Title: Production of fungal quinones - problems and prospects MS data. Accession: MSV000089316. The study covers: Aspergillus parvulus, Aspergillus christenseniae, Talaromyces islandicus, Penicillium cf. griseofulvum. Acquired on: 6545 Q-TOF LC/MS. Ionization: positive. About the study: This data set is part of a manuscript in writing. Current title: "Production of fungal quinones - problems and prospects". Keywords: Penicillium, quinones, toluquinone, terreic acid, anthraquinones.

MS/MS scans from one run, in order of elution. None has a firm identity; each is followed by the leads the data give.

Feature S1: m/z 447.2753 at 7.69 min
43.0172:54[C2H3O+] 57.0348:29 57.0692:23[C4H9+] 67.0538:37[C5H7+] 69.0693:100[C5H9+] 81.0329:34[C5H5O+] 83.0120:42[C4H3O2+] 83.0855:38[C6H11+] 95.0841:32[C7H11+] 107.0840:26[C8H11+] 121.0655:32[C8H9O+] 125.0962:61[C8H13O+] 133.0632:32[C9H9O+] 135.0431:61[C8H7O2+] 135.0791:26[C9H11O+] 137.0600:32[C8H9O2+] 147.0805:34[C10H11O+] 160.0500:29
Assignment: Ion formula probably C26H39O6+. This scan alone may not settle the call. (p = 0.83)

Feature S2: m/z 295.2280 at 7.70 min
43.0531:40[C3H7+] 71.0855:61[C5H11+] 79.0539:100[C6H7+] 81.0339:21[C5H5O+] 85.0639:36[C5H9O+] 91.0529:48[C7H7+] 93.0690:19[C7H9+] 96.0872:25 121.0849:40[C5H13O3+] 125.0963:57[C8H13O+] 133.0996:37[C10H13+] 135.1167:55[C10H15+] 162.0982:17 198.1287:61 234.0897:53 235.0862:18 241.1940:19[C18H25+ loss of 3 H2O] 277.2145:41[C18H29O2+ loss of H2O]
Assignment: C18H31O3+; most likely C18H30O3 as [M+H]+. No structure assigned. (p = 0.82)

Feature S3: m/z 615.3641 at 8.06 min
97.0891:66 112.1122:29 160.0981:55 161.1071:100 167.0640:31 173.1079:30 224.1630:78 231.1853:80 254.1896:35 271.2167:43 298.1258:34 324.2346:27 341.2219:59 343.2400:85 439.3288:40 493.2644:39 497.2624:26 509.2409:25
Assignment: Neutral losses: C6H8O6 to 439.3288. Small ions: 112.1122 C7H14N+. No formula scored well. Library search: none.

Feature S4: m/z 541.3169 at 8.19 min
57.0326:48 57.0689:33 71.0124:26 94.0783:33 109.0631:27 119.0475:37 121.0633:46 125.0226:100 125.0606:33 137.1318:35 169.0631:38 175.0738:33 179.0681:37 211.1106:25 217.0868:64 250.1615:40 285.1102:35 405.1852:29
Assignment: Small ions: 137.1318 C10H17+, 71.0124 C3H3O2+, 57.0689 C4H9+, 57.0326 C3H5O+. No formula scored well. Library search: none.

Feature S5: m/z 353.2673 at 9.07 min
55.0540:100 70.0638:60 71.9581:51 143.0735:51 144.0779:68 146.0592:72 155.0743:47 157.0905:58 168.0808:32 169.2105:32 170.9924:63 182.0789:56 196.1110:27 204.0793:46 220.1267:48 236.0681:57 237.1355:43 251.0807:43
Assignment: Small ions: 70.0638 C4H8N+, 55.0540 C4H7+. Possible markers: 70.0638 (proline immonium). No formula scored well. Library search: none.

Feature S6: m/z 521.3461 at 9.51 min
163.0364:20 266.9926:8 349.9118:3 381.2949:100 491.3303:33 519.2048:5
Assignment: Neutral losses: CH2O to 491.3303. Candidate ion formulas, none certain: C28H50NaO7+, score 0.19. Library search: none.

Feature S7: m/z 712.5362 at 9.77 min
57.0691:5[C4H9+] 81.0696:9[C6H9+] 93.0695:5[C7H9+] 94.0651:7[C6H8N+] 96.0804:6[C6H10N+] 97.1001:6[C7H13+] 131.0845:5[C10H11+] 193.1939:5[C14H25+] 250.2541:9 252.2321:19[C16H30NO+] 260.2373:5[C18H30N+] 262.2532:100[C18H32N+] 280.2628:11[C18H34NO+] 332.2562:6[C21H34NO2+] 416.3484:6 468.4572:10[C33H58N+] 484.4498:16[C33H58NO+] 496.4487:10
Assignment: Probably HexCer 34:3;O3, C40H73NO9, as [M+H]+. (p = 0.82)

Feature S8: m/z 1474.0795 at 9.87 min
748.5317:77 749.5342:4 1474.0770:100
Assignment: Ion formula C82H150N2NaO18+; adduct and structure open. Another ion of the same compound would help confirm this.

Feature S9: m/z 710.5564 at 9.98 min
56.0495:16[C3H6N+] 69.0686:29[C5H9+] 76.0376:23 81.0696:84[C6H9+] 87.0429:21[C4H7O2+] 96.0801:25[C6H10N+] 146.9803:22[C3HNO6+•] 149.1321:15[C11H17+] 196.1102:24[C14H14N+] 196.2075:16 247.0934:16 254.2453:30[C16H32NO+] 272.2579:29[C16H34NO2+] 276.2679:100[C19H34N+] 278.2459:22[C18H32NO+] 350.3005:19 548.5001:17[C35H66NO3+] 642.2418:25
Assignment: A weak lead: HexCer 35:2;O3, C41H77NO9, [M+H-H2O]+. (p = 0.58)

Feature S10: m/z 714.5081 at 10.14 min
43.0535:30[C3H7+] 67.0534:50[C5H7+] 69.0689:59[C5H9+] 69.9855:25 71.0853:73[C5H11+] 79.0536:34[C6H7+] 81.0698:25[C6H9+] 85.0996:42 95.0837:25 97.0996:39 135.1158:23[C10H15+] 161.1334:26 163.1471:37[C12H19+] 164.0085:36 184.0712:20[C9H12O4+•] 221.2256:29[C16H29+] 573.4845:100[C37H65O4+] 599.4991:19
Assignment: Ion formula probably C39H73NO8P+. Class: Glycerophospholipids. (p = 0.88)

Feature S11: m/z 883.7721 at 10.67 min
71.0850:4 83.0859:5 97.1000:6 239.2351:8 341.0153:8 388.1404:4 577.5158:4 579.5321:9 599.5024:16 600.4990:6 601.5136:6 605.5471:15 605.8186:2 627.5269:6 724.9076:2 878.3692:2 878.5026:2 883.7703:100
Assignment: Small ions: 97.1000 C7H13+, 83.0859 C6H11+, 71.0850 C5H11+. No formula scored well. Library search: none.

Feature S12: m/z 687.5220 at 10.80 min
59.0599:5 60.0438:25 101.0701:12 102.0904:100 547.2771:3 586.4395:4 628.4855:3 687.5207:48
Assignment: Small ions: 101.0701 C4H9N2O+, 60.0438 C2H6NO+. No formula scored well. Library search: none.

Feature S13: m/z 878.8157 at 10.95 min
71.0854:18[C5H11+] 81.0696:16[C6H9+] 85.1026:7 101.0689:15 127.1107:12[C8H15O+] 163.1470:10[C12H19+] 239.2358:26[C16H31O+] 265.2456:12 267.2640:15 339.7084:6 339.9057:9 389.1492:9 577.5214:56[C37H69O4+] 578.5139:5[C36H68NO4+] 579.5336:89[C37H71O4+] 579.9398:6 605.5498:100[C39H73O4+] 606.5522:13
Assignment: C55H108NO6+; most likely C55H104O6 as [M+NH4]+. No structure assigned. Class: Glycerolipids. (p = 0.83)
